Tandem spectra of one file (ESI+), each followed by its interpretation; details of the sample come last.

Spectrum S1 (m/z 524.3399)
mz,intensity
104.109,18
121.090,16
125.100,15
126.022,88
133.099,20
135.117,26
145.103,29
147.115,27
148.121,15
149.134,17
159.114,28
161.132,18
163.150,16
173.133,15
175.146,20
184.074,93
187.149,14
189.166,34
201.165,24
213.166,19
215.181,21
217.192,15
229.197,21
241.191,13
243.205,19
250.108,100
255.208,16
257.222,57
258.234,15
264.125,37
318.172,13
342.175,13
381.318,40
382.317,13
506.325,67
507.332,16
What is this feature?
By mass alone: 161.132 C12H17+, 135.117 C10H15+. tR 5.4 min.

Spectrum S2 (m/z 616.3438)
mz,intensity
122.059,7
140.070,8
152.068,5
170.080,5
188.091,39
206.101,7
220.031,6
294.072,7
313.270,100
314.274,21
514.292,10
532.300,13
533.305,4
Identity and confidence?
Ion C27H55NO12P+, likely [M+H]+ of C27H54NO12P; structure open. Some main peaks are unassigned, so the spectrum may be mixed. tR 5.8 min.

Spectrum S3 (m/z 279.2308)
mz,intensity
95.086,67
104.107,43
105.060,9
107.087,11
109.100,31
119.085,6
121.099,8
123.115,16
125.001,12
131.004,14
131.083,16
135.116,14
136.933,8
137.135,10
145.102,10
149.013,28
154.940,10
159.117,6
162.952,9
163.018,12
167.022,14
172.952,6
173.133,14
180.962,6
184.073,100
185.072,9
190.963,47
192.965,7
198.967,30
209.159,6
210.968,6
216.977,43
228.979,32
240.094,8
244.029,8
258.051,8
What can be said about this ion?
By mass alone: 135.116 C10H15+, 119.085 C9H11+, 95.086 C7H11+. tR 6.1 min.

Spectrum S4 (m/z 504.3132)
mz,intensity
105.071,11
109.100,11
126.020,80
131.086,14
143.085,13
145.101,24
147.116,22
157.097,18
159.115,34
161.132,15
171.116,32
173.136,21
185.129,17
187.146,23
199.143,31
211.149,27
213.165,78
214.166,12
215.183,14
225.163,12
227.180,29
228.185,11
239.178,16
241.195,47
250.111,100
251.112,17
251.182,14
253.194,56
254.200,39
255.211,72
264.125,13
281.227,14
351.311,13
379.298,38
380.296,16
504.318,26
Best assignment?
By mass alone: 171.116 C13H15+, 161.132 C12H17+, 157.097 C7H13N2O2+, 147.116 C11H15+, 145.101 C11H13+, 143.085 C11H11+, 131.086 C10H11+. tR 4.7 min.

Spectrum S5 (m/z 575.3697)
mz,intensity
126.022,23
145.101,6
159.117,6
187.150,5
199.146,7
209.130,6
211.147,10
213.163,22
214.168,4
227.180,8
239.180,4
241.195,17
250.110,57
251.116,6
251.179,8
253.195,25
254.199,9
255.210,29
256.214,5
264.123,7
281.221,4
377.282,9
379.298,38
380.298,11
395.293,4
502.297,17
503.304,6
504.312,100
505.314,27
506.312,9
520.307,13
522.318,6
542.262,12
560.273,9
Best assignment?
[M+NH4]+ of C29H51NO7S; a weak lead is CC(CCCC(C)C1CCC2C3C(O)CC4CC(O)CCC4(C)C3CC(O)C12C)C(=O)NCCS(=O)(=O)O or something close to it. Class: Steroids and steroid derivatives. tR 4.7 min.
Structure candidates for C29H51NO7S [M+NH4]+, most likely first: CC(CCCC(C)C1CCC2C3C(O)CC4CC(O)CCC4(C)C3CC(O)C12C)C(=O)NCCS(=O)(=O)O, p=15%; CC(CCCC(C)C1C(O)CC2C3C(O)CC4CC(O)CCC4(C)C3CCC21C)C(=O)NCCS(=O)(=O)O (in silico), p=5%; other, p=80%
Peak assignments: m/z 126.022 C2H8NO3S+; m/z 145.101 C11H13+; m/z 159.117 C12H15+; m/z 187.150 C11H23S+; m/z 209.130 C8H21N2O2S+; m/z 211.147 C16H19+; m/z 213.163 C16H21+; m/z 241.195 C18H25+; m/z 250.110 C10H20NO4S+; m/z 251.179 C19H23+; m/z 253.195 C19H25+; m/z 255.210 C19H27+; m/z 264.123 C14H18NO4+; m/z 281.221 C16H29N2O2+; m/z 503.304 C26H47O7S+ loss of C3H8N2; m/z 504.312 C29H46NO4S+ loss of H9NO3; m/z 506.312 C25H48NO7S+ loss of C4H7N

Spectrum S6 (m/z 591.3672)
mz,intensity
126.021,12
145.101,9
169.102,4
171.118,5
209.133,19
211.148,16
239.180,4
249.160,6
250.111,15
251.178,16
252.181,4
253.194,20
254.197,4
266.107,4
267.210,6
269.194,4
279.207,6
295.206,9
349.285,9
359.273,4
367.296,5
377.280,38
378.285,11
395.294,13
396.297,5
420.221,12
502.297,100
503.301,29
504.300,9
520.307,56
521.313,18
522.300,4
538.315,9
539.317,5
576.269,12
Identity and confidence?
[M+NH4]+ of C29H51NO8S; a weak lead is CC(CCC(O)C(C)C(=O)NCCS(=O)(=O)O)C1CCC2C3C(O)CC4CC(O)CCC4(C)C3CC(O)C12C or something close to it. Class: Steroids and steroid derivatives. tR 4.1 min.
Peak assignments: m/z 126.021 C2H8NO3S+; m/z 145.101 C11H13+; m/z 169.102 C13H13+; m/z 209.133 C16H17+; m/z 211.148 C16H19+; m/z 239.180 C18H23+; m/z 249.160 C14H21N2O2+; m/z 250.111 C10H20NO4S+; m/z 253.194 C19H25+; m/z 267.210 C20H27+; m/z 269.194 C16H29OS+; m/z 279.207 C16H27N2O2+; m/z 295.206 C21H27O+; m/z 349.285 C21H37N2O2+; m/z 359.273 C19H39N2O2S+; m/z 502.297 C29H44NO4S+ loss of H11NO4; m/z 520.307 C29H46NO5S+ loss of H9NO3; m/z 538.315 C29H48NO6S+ loss of 2 H2O + NH3

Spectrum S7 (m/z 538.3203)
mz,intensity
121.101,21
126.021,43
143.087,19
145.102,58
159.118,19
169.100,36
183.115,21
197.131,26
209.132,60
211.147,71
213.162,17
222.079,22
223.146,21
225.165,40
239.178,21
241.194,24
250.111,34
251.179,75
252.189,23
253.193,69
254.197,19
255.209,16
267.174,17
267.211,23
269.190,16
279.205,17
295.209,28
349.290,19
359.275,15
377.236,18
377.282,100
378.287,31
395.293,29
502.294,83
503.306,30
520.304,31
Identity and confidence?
Best ion formula, uncertain: C29H48NO6S+. Class: Steroids and steroid derivatives. tR 4.2 min.
Peak assignments: m/z 121.101 C9H13+; m/z 126.021 C2H8NO3S+; m/z 145.102 C11H13+; m/z 169.100 C13H13+; m/z 197.131 C15H17+; m/z 209.132 C16H17+; m/z 211.147 C16H19+; m/z 213.162 C16H21+; m/z 222.079 C8H16NO4S+; m/z 239.178 C18H23+; m/z 241.194 C18H25+; m/z 251.179 C19H23+; m/z 253.193 C19H25+; m/z 255.209 C19H27+; m/z 267.174 C19H23O+; m/z 267.211 C20H27+; m/z 269.190 C19H25O+; m/z 349.290 C23H41S+ loss of C6H7NO6; m/z 359.275 C24H39S+ loss of C5H9NO6; m/z 377.236 C19H37O5S+ loss of C10H11NO; m/z 377.282 C27H37O+ loss of C2H11NO5S; m/z 395.293 C27H39O2+ loss of C2H9NO4S; m/z 503.306 C29H45NO4S+•

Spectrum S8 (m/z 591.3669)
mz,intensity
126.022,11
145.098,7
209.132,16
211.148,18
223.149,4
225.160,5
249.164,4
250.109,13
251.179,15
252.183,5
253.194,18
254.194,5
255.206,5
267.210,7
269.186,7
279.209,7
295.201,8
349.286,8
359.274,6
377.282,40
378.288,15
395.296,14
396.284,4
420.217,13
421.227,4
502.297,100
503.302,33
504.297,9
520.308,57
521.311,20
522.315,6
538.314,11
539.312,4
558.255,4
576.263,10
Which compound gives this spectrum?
[M+NH4]+ of C29H51NO8S; a weak lead is CC(CCC(O)C(C)C(=O)NCCS(=O)(=O)O)C1CCC2C3C(O)CC4CC(O)CCC4(C)C3CC(O)C12C or something close to it. Class: Steroids and steroid derivatives. tR 4.2 min.
Peak assignments: m/z 126.022 C2H8NO3S+; m/z 211.148 C16H19+; m/z 225.160 C12H21N2O2+; m/z 249.164 C19H21+; m/z 250.109 C10H20NO4S+; m/z 253.194 C19H25+; m/z 254.194 C15H28NS+; m/z 255.206 C14H27N2O2+; m/z 267.210 C20H27+; m/z 269.186 C14H25N2O3+; m/z 295.201 C16H27N2O3+; m/z 349.286 C18H41N2O2S+; m/z 395.296 C24H43O2S+ loss of C5H12N2O6; m/z 502.297 C29H44NO4S+ loss of H11NO4; m/z 504.297 C25H46NO7S+ loss of C4H9NO; m/z 520.308 C29H46NO5S+ loss of H9NO3; m/z 539.312 C28H47N2O6S+ loss of CH8O2

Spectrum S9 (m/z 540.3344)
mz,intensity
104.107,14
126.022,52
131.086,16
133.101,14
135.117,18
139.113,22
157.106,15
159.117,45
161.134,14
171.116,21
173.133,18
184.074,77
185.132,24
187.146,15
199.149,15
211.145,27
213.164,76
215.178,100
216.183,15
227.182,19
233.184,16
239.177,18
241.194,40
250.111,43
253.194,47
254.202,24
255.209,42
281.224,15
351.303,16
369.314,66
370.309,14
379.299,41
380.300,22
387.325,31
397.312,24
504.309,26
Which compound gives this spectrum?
By mass alone: 171.116 C13H15+, 159.117 C12H15+, 135.117 C10H15+, 133.101 C10H13+, 104.107 C5H14NO+. tR 5.2 min.

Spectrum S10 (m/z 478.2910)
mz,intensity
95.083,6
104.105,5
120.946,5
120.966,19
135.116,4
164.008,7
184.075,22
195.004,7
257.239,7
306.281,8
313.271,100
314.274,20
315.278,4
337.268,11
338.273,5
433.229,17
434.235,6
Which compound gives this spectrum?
Composition C23H45NO7P+; not identified further. This scan alone may not settle the call. tR 5.8 min.

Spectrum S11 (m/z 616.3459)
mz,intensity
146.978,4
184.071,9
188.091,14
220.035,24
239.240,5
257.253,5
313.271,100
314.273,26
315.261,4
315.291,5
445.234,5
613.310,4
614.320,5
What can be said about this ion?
Ion C27H55NO12P+, likely [M+H]+ of C27H54NO12P; structure open. tR 5.7 min.
Structure candidates for C27H54NO12P [M+H]+, most likely first: CCCCCCCCCCCCCCCC(=O)OCC(O)COP(=O)(O)OCCNCC1(O)OCC(O)C(O)C1O, p=23%; CCCCCCCCCCCCCCCC(=O)OC(CO)COP(=O)(O)OCCNCC1(O)OCC(O)C(O)C1O, p=10%; other, p=67%
Peak assignments: m/z 188.091 C8H14NO4+; m/z 220.035 C11H8O5+•; m/z 313.271 C19H37O3+

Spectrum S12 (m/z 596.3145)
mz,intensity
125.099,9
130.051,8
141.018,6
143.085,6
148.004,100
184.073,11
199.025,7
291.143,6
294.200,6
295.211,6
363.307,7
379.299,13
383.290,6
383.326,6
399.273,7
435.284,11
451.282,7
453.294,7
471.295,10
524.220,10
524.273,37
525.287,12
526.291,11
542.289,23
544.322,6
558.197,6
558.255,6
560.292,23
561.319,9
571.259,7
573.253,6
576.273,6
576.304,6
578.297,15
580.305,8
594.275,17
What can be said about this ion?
Precursor loses 2 H2O to 560.292. By mass alone: 143.085 C11H11+, 141.018 C6H5O4+. tR 5.2 min.

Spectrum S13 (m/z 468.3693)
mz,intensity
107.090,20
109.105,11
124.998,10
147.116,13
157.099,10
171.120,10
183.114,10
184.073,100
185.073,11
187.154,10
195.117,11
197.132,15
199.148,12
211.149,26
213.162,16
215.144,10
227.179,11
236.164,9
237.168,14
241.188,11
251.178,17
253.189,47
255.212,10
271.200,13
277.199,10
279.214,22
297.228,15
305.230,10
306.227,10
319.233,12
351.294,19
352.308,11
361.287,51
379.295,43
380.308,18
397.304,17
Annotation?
By mass alone: 147.116 C11H15+. tR 5.2 min.

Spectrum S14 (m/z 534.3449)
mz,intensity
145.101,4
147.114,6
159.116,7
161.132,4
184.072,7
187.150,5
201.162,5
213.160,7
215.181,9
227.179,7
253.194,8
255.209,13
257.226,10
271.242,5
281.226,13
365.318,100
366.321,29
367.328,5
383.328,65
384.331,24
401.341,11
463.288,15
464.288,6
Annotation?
Composition C27H52NO7S+; not identified further. This scan alone may not settle the call. tR 5.4 min.

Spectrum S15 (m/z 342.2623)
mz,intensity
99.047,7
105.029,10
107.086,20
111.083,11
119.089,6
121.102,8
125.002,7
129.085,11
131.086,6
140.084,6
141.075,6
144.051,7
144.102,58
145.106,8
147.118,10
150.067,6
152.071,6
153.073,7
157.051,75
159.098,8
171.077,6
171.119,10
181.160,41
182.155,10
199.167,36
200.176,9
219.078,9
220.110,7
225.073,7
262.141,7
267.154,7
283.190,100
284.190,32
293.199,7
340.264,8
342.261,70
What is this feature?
Best ion formula, uncertain: C19H36NO4+. tR 4.9 min.

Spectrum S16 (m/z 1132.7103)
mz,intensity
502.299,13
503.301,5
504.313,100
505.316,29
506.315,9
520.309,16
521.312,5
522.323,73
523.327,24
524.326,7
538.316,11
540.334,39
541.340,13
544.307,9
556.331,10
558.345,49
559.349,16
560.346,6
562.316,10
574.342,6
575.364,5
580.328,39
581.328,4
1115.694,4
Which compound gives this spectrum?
Composition C58H106N3O14S2+; not identified further. This ion alone may not settle the call. Some main peaks are unassigned, so the spectrum may be mixed. tR 4.8 min.

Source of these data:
Source given for the study: animalia
Acquired on: maXis
Preparation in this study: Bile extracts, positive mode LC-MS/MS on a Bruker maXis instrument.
Method: positive mode LC-MS/MS, maXis
Material: bile
Dataset: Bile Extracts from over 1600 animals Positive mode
Keywords: Bile Acids, Animals, Bile Salts
Accession: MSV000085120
